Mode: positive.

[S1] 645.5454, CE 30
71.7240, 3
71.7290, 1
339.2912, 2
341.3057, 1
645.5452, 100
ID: Composition C39H74NaO5+; not identified further. Another ion of the same compound would help confirm this. Elutes at 463 s.

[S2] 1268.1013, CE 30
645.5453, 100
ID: Composition C78H148NaO10+; not identified further. Another ion of the same compound would help confirm this. Much of the strong signal is not assigned to this ion. Elutes at 463 s.

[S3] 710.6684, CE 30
71.0858, 11 <C5H11+>
88.1124, 100
ID: Tentative composition C44H88NO5+. (p = 0.73). Elutes at 462 s.

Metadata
Sample origin: Homo sapiens
MS platform: Thermo Q Exactive Plus Orbitrap
Sample metadata: material: jejunum lumen supernatant; time: time point 8; method: CSH, positive mode; factor: Time point 8
Dataset: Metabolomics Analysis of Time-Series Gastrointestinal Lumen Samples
